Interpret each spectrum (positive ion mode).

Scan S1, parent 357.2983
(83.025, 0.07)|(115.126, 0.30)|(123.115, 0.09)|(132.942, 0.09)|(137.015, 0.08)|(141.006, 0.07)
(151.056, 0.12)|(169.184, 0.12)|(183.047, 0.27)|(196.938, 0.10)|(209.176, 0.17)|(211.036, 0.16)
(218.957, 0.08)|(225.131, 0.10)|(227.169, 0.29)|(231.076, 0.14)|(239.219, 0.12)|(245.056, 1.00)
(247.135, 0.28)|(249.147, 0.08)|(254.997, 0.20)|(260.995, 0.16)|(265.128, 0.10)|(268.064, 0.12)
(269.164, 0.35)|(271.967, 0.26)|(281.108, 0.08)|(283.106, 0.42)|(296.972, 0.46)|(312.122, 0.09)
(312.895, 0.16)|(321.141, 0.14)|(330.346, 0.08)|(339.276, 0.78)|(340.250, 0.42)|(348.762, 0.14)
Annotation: Tentative composition C21H41O4+. This scan alone may not settle the call. Much of the strong signal is not assigned to this ion. RT = 5242 s

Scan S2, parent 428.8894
(208.919, 0.10)|(269.162, 0.02)|(270.177, 0.03)|(288.226, 0.01)|(311.290, 0.01)|(318.878, 1.00) C7H9Cl6O+
(340.933, 0.12)|(344.034, 0.01)|(347.099, 0.01)|(368.953, 0.02)|(410.192, 0.03)|(411.257, 0.03)
(412.300, 0.01)
Annotation: Likely Tris(1,3-dichloro-2-propyl) phosphate, O=P(OC(CCl)CCl)(OC(CCl)CCl)OC(CCl)CCl (C9H15Cl6O4P, [M+H]+). Class: Organic phosphoric acids and derivatives. This scan alone may not settle the call. RT = 5245 s.
Possible structures for C9H15Cl6O4P [M+H]+ (probability): Tris(1,3-dichloro-2-propyl) phosphate, O=P(OC(CCl)CCl)(OC(CCl)CCl)OC(CCl)CCl: 0.75; not listed: 0.25

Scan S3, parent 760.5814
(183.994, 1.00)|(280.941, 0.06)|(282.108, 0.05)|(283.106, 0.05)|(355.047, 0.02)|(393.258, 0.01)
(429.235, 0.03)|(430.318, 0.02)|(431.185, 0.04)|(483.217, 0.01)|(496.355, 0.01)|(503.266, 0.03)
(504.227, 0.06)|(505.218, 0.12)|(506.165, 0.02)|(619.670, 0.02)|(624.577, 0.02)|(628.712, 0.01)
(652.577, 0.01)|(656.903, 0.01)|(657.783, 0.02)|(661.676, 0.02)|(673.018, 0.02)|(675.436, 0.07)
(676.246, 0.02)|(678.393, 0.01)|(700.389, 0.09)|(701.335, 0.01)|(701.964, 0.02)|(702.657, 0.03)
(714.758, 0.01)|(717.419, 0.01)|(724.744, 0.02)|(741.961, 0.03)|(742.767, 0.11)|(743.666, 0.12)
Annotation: Probably PC 34:1, C42H82NO8P, as [M+H]+. RT = 5222 s

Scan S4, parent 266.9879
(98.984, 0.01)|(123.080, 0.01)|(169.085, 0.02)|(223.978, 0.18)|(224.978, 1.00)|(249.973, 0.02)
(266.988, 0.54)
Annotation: Reads as inorganic or metal-containing ion. RT = 5231 s

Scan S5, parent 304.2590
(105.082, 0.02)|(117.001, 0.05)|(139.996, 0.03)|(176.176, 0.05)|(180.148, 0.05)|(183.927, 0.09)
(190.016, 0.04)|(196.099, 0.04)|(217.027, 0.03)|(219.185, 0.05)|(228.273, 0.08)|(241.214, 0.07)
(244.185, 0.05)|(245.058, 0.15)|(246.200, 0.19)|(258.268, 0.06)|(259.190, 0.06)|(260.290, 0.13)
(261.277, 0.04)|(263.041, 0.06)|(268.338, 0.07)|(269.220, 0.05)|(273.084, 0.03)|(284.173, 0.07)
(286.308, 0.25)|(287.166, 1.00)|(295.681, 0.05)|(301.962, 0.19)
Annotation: Composition C18H35NNaO+; not identified further. Another ion of the same compound would help confirm this. Much of the strong signal is not assigned to this ion. RT = 5251 s

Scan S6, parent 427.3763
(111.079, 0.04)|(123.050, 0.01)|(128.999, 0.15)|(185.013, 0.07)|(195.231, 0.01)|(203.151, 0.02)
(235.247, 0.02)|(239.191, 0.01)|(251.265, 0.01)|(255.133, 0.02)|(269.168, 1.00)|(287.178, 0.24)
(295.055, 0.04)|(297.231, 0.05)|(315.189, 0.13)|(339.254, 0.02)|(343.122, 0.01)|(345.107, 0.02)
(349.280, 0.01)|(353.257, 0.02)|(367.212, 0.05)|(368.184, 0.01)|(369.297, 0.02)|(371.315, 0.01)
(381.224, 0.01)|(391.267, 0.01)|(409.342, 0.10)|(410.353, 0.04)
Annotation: Composition C26H51O4+; not identified further. This scan alone may not settle the call. Much of the strong signal is not assigned to this ion. RT = 5248 s

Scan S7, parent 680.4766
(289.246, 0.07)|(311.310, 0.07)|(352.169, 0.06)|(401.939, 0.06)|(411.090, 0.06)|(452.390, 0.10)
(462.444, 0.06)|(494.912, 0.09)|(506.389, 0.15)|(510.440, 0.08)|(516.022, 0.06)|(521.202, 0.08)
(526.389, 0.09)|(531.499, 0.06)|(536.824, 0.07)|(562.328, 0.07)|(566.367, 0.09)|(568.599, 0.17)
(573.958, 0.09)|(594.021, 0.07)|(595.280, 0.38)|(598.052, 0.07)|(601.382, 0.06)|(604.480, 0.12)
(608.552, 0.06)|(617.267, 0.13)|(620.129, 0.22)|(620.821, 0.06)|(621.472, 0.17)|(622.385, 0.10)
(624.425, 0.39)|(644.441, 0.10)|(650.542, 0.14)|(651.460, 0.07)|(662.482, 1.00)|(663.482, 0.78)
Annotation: Tentative composition C42H67NO4P+. Another ion of the same compound would help confirm this. RT = 5234 s

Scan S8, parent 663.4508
(439.202, 0.13) C26H32O4P+|(495.264, 1.00) C30H40O4P+|(551.327, 0.70) C34H48O4P+|(607.389, 0.17) C38H56O4P+ (C4H8 lost)|(663.451, 0.02) C42H64O4P+ precursor
Annotation: Likely Tris(2,4-di-tert-butylphenyl)phosphate, CC(C)(C)c1ccc(OP(=O)(Oc2ccc(C(C)(C)C)cc2C(C)(C)C)Oc2ccc(C(C)(C)C)cc2C(C)(C)C)c(C(C)(C)C)c1 (C42H63O4P, [M+H]+). Class: Organic phosphoric acids and derivatives. RT = 5238 s.
Possible structures for C42H63O4P [M+H]+ (probability): Tris(2,4-di-tert-butylphenyl)phosphate, CC(C)(C)c1ccc(OP(=O)(Oc2ccc(C(C)(C)C)cc2C(C)(C)C)Oc2ccc(C(C)(C)C)cc2C(C)(C)C)c(C(C)(C)C)c1: 0.80; tris(3,5-ditert-butylphenyl) phosphate, CC(C)(C)c1cc(OP(=O)(Oc2cc(C(C)(C)C)cc(C(C)(C)C)c2)Oc2cc(C(C)(C)C)cc(C(C)(C)C)c2)cc(C(C)(C)C)c1: 0.04; not listed: 0.16

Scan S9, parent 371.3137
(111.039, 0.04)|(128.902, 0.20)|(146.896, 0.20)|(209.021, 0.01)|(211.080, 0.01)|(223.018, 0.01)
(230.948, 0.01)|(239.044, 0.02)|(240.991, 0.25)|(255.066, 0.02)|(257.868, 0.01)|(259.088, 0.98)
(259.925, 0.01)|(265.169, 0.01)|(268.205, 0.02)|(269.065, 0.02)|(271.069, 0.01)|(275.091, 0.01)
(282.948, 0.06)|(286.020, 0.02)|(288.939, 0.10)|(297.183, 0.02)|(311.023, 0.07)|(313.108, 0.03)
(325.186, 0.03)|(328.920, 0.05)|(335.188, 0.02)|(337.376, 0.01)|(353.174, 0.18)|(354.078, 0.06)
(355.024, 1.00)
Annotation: Composition C22H43O4+; not identified further. This scan alone may not settle the call. Much of the strong signal is not assigned to this ion. RT = 5224 s

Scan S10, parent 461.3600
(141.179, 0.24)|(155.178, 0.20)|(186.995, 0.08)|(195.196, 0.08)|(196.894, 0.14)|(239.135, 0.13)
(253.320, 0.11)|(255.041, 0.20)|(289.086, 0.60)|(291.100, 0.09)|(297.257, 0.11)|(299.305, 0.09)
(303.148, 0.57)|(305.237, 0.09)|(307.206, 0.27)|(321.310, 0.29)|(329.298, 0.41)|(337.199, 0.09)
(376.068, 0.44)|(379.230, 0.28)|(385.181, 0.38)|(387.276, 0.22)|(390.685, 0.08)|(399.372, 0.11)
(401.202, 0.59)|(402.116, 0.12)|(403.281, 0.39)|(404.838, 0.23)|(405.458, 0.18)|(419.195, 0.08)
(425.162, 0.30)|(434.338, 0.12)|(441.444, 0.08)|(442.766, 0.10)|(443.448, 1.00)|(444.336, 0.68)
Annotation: Tentative composition C29H49O4+. This scan alone may not settle the call. Much of the strong signal is not assigned to this ion. RT = 5257 s

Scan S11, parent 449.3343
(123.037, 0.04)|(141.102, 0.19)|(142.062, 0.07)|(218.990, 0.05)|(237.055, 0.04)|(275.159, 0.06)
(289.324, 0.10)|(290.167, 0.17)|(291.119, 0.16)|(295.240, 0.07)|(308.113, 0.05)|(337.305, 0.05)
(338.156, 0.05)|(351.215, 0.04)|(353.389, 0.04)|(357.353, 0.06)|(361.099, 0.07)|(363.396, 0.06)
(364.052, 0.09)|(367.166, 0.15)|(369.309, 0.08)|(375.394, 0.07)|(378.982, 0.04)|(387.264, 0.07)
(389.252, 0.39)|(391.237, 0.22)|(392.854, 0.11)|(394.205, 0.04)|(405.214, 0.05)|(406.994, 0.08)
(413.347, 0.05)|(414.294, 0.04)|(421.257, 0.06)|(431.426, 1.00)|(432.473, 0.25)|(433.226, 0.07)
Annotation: Tentative composition C26H45N2O4+. This scan alone may not settle the call. RT = 5230 s

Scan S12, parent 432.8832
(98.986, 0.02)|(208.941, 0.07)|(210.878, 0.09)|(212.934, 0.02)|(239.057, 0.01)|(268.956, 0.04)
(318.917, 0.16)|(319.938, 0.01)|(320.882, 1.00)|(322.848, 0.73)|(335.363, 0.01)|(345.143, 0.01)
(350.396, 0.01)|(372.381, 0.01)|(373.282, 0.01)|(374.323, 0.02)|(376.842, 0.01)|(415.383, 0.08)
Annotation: Reads as inorganic or metal-containing ion. RT = 5256 s

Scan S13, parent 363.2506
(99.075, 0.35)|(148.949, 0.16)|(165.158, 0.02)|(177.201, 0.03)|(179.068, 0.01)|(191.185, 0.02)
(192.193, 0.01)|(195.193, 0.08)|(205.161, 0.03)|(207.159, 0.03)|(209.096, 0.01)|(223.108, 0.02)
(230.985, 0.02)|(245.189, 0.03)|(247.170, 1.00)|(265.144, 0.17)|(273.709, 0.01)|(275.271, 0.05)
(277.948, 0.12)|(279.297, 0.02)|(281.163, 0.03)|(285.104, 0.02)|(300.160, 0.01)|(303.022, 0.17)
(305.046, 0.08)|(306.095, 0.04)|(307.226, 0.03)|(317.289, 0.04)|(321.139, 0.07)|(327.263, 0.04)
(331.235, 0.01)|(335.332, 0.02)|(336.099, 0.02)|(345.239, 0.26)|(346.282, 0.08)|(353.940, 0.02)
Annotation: Composition C22H35O4+; not identified further. RT = 5223 s

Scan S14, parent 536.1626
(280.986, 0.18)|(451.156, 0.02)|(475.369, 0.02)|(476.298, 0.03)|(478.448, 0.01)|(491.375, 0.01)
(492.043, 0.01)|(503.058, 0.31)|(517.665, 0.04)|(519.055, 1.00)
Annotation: Reads as siloxane background ion. This scan alone may not settle the call. RT = 5243 s

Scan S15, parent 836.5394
(283.064, 0.03)|(310.330, 0.04)|(341.321, 0.02)|(356.908, 0.03)|(373.195, 0.08) C29H25+|(386.301, 0.03)
(471.241, 0.02)|(508.406, 0.07)|(509.248, 0.03)|(526.651, 0.05)|(552.265, 0.13)|(566.159, 0.03)
(629.643, 0.02)|(632.474, 0.04)|(651.513, 1.00)|(653.620, 0.05)|(686.449, 0.02)|(691.613, 0.02)
(695.471, 0.04)|(713.433, 0.03)|(738.688, 0.24)|(748.639, 0.12)|(749.556, 0.09)|(751.556, 0.07)
(769.115, 0.03)|(776.452, 0.02)|(777.745, 0.07)|(778.441, 0.05)|(779.539, 0.04)|(788.449, 0.02)
(793.403, 0.02)|(794.984, 0.06)|(806.932, 0.04)|(818.072, 0.06)|(818.876, 0.04)|(819.719, 0.05)
Annotation: Tentative composition C46H79NO10P+. RT = 5227 s

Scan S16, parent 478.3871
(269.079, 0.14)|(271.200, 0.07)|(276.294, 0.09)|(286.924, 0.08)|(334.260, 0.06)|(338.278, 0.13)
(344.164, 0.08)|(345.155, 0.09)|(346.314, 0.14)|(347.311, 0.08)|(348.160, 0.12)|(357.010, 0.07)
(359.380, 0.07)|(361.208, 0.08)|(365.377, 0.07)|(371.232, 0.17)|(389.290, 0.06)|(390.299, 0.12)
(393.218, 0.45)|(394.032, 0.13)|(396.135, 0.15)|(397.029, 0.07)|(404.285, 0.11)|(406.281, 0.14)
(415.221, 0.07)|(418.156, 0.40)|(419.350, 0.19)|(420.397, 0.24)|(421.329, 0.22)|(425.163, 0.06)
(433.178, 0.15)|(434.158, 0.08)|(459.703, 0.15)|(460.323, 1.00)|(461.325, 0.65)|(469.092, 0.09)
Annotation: Tentative composition C29H52NO4+. RT = 5240 s

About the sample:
Species: Mus musculus
Acquired on: LTQ Orbitrap Velos
Study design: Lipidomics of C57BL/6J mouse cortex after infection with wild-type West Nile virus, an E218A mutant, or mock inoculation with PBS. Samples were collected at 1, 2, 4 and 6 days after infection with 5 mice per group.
Sample metadata: extract: MPLEx chloroform/methanol, lipid phase; method: LC-MS/MS lipidomics, positive mode, C18 150 mm; time: 4 days; strain: C57BL/6J; treatment: mock (PBS); material: brain cortex
Study: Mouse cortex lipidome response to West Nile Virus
